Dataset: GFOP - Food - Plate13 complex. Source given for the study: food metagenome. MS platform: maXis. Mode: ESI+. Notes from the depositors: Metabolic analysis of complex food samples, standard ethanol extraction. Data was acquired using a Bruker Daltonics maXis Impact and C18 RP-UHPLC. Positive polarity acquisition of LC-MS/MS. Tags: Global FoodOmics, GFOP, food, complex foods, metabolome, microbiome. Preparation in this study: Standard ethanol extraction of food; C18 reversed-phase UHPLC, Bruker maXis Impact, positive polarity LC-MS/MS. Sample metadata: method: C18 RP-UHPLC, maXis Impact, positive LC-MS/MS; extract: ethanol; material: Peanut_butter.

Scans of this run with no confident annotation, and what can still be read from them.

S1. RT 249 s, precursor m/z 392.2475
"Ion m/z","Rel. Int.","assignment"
"86.096","75","C5H12N+"
"87.099","8",""
"91.055","3",""
"107.083","2",""
"120.079","100","C8H10N+"
"121.083","10",""
"129.067","2",""
"132.100","5","C6H14NO2+"
"137.057","3",""
"146.060","3",""
"156.072","2",""
"163.036","3",""
"166.083","14","C4H12N3O4+"
"199.177","27",""
"200.181","5",""
"205.119","3",""
"212.120","3",""
"227.172","5","C12H23N2O2+"
"233.159","11",""
"234.166","4",""
"244.091","2",""
"279.130","3",""
"279.165","20",""
"280.168","3",""
Interpretation: Tentative composition C21H34N3O4+. A better scan would help confirm this.

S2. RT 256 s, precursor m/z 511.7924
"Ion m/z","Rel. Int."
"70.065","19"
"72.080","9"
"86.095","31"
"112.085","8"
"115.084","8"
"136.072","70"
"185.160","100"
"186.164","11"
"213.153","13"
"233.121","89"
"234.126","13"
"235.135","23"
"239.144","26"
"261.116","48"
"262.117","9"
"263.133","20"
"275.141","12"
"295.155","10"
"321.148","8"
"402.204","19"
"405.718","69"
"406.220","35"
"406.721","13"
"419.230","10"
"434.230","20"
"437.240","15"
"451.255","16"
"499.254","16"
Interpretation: By mass alone: 86.095 C5H12N+, 72.080 C4H10N+, 70.065 C4H8N+. Commonly read as 86.095 (leucine or isoleucine immonium), 70.065 (proline immonium), though other structures fit.

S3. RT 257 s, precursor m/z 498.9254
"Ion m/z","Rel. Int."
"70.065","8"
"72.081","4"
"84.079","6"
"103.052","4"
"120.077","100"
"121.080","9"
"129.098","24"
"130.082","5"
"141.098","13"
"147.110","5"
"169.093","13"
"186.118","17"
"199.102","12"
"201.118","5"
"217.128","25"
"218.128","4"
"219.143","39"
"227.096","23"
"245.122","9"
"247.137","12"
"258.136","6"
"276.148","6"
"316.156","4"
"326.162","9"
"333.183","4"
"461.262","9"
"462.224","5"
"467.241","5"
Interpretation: By mass alone: 84.079 C5H10N+, 70.065 C4H8N+.

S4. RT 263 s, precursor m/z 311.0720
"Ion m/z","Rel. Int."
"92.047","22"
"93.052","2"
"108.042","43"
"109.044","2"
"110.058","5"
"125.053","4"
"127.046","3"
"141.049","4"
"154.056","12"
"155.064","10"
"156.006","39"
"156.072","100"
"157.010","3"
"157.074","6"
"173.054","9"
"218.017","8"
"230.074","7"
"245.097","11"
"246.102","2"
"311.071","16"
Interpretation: No confident match or formula.

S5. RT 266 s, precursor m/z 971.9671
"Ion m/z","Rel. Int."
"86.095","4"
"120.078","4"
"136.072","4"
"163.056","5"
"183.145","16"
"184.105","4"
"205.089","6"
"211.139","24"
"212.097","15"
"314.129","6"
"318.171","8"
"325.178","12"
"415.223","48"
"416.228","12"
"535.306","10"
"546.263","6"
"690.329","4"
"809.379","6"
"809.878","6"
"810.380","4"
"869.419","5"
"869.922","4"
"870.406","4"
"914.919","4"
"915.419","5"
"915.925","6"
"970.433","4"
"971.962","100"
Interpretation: By mass alone: 86.095 C5H12N+.

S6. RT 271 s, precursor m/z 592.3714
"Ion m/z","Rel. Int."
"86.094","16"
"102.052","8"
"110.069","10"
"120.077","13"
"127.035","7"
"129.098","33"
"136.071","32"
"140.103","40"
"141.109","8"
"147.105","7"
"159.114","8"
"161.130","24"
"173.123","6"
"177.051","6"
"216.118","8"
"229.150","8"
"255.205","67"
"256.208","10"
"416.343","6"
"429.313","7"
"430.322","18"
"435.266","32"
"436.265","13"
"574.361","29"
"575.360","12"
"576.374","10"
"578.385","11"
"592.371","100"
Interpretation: Precursor loses H2O to 574.361, C6H10O5 to 430.322.

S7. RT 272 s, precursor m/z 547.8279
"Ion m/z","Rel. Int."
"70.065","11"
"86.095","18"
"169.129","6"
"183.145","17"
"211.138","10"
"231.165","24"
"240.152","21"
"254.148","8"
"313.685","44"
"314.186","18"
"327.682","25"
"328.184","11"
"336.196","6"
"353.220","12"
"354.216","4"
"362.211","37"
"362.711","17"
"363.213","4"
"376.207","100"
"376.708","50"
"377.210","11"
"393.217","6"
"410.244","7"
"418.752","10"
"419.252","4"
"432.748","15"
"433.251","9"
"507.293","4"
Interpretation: By mass alone: 86.095 C5H12N+, 70.065 C4H8N+. Commonly read as 86.095 (leucine or isoleucine immonium), though other structures fit.

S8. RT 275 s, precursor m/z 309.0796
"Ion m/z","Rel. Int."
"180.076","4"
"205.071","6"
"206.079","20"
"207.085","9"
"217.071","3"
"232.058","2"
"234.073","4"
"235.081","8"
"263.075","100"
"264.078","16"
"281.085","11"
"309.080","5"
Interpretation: Precursor loses CO to 281.085, CH2O2 to 263.075. Ranked ion formulas (unconfirmed): C12H13N4O6+ 0.22.

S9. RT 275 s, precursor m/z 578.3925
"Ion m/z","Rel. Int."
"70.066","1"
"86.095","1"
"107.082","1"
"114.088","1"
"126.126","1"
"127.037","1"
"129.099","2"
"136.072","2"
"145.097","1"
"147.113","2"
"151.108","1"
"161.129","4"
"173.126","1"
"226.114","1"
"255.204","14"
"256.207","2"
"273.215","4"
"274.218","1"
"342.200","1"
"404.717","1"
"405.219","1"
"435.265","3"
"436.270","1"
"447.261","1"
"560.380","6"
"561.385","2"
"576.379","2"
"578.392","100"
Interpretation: Precursor loses H2O to 560.380. By mass alone: 126.126 C8H16N+, 86.095 C5H12N+.

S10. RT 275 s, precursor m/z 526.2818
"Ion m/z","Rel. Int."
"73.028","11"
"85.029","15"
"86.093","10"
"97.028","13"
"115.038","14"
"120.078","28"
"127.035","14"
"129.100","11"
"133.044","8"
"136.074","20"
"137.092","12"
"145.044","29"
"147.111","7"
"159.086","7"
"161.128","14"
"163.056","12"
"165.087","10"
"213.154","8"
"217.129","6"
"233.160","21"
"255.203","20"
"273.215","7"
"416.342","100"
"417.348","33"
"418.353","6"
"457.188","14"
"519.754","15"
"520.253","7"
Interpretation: The ion is C23H44NO12+. A better scan would help confirm this. Some main peaks are unassigned, so the spectrum may be mixed.

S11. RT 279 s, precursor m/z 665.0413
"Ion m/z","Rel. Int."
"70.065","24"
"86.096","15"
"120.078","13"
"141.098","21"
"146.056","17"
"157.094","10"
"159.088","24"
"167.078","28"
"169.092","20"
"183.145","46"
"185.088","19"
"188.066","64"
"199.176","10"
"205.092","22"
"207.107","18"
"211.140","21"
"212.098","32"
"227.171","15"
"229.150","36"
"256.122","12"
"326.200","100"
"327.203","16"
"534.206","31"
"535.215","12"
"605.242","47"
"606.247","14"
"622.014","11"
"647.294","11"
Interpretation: By mass alone: 86.096 C5H12N+, 70.065 C4H8N+. Commonly read as 86.096 (leucine or isoleucine immonium), 70.065 (proline immonium), though other structures fit.

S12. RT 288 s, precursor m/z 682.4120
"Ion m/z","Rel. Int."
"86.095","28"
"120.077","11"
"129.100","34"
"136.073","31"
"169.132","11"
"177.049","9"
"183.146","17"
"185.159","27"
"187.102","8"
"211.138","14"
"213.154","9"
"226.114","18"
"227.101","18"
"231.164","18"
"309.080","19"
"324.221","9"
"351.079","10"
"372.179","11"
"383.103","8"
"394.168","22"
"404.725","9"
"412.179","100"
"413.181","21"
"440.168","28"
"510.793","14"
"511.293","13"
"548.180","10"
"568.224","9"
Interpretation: By mass alone: 86.095 C5H12N+. Commonly read as 86.095 (leucine or isoleucine immonium), though other structures fit.

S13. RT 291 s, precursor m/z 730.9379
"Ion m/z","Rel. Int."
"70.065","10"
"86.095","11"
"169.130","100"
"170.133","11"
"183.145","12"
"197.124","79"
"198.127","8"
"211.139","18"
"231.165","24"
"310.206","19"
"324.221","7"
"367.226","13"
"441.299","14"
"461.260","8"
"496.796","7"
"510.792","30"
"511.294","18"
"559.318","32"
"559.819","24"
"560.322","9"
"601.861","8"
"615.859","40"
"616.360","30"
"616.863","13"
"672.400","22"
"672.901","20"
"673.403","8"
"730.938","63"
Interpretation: By mass alone: 86.095 C5H12N+, 70.065 C4H8N+.

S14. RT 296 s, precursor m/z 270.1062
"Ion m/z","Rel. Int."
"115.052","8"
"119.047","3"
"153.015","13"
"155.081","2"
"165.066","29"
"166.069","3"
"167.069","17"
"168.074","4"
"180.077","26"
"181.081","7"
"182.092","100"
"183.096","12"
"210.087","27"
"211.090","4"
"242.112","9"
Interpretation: Precursor loses C2H4O2 to 210.087. Ranked ion formulas (unconfirmed): C11H16N3O5+ 0.42.

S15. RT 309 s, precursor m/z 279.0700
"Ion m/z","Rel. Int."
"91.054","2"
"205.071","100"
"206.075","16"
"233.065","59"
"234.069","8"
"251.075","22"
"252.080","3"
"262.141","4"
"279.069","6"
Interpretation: Precursor loses CO to 251.075, CH2O2 to 233.065, C2H2O3 to 205.071.

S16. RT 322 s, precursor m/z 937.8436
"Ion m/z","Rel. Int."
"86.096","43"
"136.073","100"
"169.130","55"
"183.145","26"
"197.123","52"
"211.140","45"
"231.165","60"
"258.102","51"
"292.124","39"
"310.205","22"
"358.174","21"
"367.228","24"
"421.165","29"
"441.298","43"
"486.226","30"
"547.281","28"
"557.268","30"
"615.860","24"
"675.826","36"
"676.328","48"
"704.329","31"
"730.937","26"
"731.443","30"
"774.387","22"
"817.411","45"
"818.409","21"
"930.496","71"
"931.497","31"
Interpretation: By mass alone: 86.096 C5H12N+. Commonly read as 86.096 (leucine or isoleucine immonium), though other structures fit.

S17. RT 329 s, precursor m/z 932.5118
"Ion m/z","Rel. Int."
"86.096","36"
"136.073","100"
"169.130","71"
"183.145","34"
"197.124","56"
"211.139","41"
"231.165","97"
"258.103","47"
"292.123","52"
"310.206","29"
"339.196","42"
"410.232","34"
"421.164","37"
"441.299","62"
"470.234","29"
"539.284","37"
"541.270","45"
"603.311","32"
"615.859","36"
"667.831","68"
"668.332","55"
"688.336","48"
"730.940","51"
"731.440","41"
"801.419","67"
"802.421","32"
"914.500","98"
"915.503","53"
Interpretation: Precursor loses H2O to 914.500. By mass alone: 86.096 C5H12N+. Commonly read as 86.096 (leucine or isoleucine immonium), though other structures fit.

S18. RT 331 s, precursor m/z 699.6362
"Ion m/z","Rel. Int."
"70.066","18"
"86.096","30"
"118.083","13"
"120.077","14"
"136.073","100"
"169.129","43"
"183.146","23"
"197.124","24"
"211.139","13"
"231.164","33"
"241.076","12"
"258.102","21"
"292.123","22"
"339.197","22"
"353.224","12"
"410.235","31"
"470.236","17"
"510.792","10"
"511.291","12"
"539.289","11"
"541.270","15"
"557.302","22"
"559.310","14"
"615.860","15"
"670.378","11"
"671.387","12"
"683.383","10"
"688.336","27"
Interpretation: By mass alone: 86.096 C5H12N+, 70.066 C4H8N+. Commonly read as 86.096 (leucine or isoleucine immonium), 70.066 (proline immonium), though other structures fit.

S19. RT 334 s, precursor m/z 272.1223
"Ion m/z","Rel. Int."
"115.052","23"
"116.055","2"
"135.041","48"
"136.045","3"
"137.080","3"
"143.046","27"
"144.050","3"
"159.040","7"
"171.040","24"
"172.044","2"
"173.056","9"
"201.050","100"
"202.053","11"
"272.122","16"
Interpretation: Ranked ion formulas (unconfirmed): C11H18N3O5+ 0.33.
